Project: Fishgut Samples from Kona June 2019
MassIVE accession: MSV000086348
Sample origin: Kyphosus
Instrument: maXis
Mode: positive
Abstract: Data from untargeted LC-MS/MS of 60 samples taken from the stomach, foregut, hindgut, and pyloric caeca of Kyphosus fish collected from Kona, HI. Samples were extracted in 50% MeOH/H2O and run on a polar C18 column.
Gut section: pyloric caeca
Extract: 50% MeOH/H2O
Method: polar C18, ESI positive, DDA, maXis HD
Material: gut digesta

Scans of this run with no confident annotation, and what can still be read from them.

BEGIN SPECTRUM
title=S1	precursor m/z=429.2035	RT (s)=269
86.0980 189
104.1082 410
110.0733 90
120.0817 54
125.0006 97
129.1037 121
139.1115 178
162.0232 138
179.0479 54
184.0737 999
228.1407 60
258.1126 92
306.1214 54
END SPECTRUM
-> Ranked ion formulas (unconfirmed): C19H30N6NaO2S+ 0.11. Low-mass fragments fit 129.1037 C6H13N2O+, 120.0817 C8H10N+, 104.1082 C5H14NO+. Possible markers: 104.1082 (choline).

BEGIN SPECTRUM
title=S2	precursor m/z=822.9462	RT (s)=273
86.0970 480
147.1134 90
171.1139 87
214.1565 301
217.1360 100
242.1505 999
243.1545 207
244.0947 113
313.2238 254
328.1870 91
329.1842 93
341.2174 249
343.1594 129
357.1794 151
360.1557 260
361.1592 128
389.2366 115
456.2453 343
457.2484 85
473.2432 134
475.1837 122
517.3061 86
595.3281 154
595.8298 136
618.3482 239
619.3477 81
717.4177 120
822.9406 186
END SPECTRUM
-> Low-mass fragments fit 147.1134 C6H15N2O2+, 86.0970 C5H12N+.

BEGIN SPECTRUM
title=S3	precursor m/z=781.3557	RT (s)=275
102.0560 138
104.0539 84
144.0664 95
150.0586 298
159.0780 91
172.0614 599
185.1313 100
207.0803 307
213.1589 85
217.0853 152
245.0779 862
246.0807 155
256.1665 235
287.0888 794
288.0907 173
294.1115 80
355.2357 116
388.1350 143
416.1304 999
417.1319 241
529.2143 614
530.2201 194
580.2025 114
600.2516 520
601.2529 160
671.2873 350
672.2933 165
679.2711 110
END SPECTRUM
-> Low-mass fragments fit 144.0664 C6H10NO3+, 102.0560 C4H8NO2+.

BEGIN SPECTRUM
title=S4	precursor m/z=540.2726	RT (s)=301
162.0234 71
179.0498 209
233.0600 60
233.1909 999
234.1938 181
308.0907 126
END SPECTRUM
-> Ion formula probably C26H42N3O7S+. Likely class: Carboxylic acids and derivatives.
Peaks: m/z 233.1909 C16H25O+; m/z 162.0234 C5H8NO3S+

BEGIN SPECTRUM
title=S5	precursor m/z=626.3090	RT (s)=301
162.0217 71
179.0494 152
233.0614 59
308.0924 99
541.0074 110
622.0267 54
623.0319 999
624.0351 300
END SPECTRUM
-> Ion formula probably C30H48N3O9S+. Much of the strong signal is not assigned to this ion.

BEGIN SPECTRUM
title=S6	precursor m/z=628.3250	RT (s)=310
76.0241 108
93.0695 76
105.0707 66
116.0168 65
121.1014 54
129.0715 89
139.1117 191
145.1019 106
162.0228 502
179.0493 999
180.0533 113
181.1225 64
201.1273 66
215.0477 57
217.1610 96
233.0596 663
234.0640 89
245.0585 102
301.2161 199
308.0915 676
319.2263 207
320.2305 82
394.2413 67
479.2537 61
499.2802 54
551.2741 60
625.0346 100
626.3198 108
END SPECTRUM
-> Low-mass fragments fit 145.1019 C11H13+, 121.1014 C9H13+, 105.0707 C8H9+, 93.0695 C7H9+.

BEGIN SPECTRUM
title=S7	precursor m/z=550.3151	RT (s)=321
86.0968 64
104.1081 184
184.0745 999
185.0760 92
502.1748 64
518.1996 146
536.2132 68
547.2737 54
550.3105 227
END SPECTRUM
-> Low-mass fragments fit 104.1081 C5H14NO+, 86.0968 C5H12N+. Possible markers: 104.1081 (choline).

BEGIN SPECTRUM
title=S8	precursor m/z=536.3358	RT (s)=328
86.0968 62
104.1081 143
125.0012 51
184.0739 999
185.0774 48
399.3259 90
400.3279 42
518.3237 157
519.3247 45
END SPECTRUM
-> Likely formula C26H50NO8P ([M+H]+, ion C26H51NO8P+). Likely class: Glycerophospholipids.
Peaks: m/z 184.0739 C5H15NO4P+; m/z 125.0012 C2H6O4P+; m/z 104.1081 C5H14NO+; m/z 86.0968 C5H12N+

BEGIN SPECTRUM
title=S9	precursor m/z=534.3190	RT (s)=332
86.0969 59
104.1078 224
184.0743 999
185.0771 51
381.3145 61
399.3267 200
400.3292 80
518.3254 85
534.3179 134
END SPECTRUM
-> Tentatively the lipid PC 18:2 (C26H48NO8P, [M+H]+).
Peaks: m/z 534.3179 precursor; m/z 381.3145 C20H46O4P+; m/z 184.0743 C5H15NO4P+; m/z 104.1078 C5H14NO+; m/z 86.0969 C5H12N+

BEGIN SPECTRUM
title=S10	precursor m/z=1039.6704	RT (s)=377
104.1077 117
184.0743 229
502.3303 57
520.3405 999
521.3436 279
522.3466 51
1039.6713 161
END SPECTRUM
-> Ion formula probably C52H101N2O14P2+. Much of the strong signal is not assigned to this ion.

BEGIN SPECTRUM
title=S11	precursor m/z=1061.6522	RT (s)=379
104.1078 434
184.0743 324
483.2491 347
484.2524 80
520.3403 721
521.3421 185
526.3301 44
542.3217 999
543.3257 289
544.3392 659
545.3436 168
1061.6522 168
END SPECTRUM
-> Ion formula probably C52H100N2NaO14P2+. Much of the strong signal is not assigned to this ion.

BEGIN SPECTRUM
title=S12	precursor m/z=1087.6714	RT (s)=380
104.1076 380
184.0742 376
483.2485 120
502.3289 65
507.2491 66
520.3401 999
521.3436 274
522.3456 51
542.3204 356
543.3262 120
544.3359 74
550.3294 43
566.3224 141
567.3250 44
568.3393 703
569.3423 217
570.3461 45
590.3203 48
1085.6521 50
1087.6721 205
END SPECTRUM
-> Ion formula probably C56H101N2O14P2+. Another ion of the same compound would help confirm this. Much of the strong signal is not assigned to this ion.

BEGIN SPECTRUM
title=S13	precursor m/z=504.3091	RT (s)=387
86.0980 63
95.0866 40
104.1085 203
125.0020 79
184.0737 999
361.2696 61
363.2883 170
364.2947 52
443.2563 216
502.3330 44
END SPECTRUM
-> Ion formula probably C23H48NNaO7P+. This spectrum alone may not be enough to confirm it.
Peaks: m/z 443.2563 C21H41NaO6P+ (C2H7NO lost); m/z 363.2883 C21H40NaO3+; m/z 104.1085 C5H14NO+; m/z 95.0866 C7H11+

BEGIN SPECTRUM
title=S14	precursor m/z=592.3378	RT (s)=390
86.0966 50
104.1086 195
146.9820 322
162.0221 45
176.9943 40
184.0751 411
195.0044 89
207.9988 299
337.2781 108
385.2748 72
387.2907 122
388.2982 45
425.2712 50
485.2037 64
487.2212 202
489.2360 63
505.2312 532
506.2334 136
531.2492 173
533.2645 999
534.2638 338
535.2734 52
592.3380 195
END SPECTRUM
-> Likely the lipid LPC 22:5 (C30H52NO7P, [M+Na]+).
Peaks: m/z 592.3380 precursor; m/z 534.2638 C26H42NNaO7P+ (C4H10 lost); m/z 533.2645 C27H43NaO7P+ (C3H9N lost); m/z 425.2712 C27H37O4+; m/z 337.2781 C24H35N+•; m/z 207.9988 C3H8NNaO6P+; m/z 195.0044 C3H9NaO6P+; m/z 146.9820 C2H5NaO4P+; m/z 86.0966 C5H12N+

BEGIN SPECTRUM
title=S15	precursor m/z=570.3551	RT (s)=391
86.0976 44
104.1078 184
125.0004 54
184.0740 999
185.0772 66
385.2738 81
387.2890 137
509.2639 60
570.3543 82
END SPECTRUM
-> Likely the lipid LPC 22:5 (C30H52NO7P, [M+H]+).
Peaks: m/z 570.3543 precursor; m/z 184.0740 C5H15NO4P+; m/z 125.0004 C2H6O4P+; m/z 104.1078 C5H14NO+; m/z 86.0976 C5H12N+

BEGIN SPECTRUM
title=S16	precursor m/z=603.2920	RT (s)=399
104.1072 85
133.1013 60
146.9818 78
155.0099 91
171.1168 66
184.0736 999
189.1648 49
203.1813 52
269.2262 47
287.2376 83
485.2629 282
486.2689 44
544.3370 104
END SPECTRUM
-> Low-mass fragments fit 171.1168 C13H15+, 133.1013 C10H13+, 104.1072 C5H14NO+.

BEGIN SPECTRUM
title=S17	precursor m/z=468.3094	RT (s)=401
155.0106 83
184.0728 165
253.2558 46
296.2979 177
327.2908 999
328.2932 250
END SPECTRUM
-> The ion is C22H47NO7P+. Likely class: Glycerophospholipids. A better scan would help confirm this.
Peaks: m/z 327.2908 C20H39O3+; m/z 155.0106 C3H8O5P+

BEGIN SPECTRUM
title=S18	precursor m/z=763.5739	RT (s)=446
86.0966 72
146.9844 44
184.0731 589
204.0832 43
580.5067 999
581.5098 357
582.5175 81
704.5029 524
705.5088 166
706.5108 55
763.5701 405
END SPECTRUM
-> The ion is C42H81N2NaO6P+.

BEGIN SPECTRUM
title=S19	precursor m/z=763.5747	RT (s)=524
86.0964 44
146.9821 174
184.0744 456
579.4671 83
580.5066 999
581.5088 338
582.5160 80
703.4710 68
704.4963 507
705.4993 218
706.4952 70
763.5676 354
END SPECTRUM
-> The ion is C42H81N2NaO6P+.

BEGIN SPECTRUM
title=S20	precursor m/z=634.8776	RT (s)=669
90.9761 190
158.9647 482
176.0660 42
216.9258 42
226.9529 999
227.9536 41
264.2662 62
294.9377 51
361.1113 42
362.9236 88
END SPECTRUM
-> Reads as inorganic or metal-containing ion.

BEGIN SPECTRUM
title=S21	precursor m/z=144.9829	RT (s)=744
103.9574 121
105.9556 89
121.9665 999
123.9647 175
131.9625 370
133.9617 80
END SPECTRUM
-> Reads as inorganic or metal-containing ion.
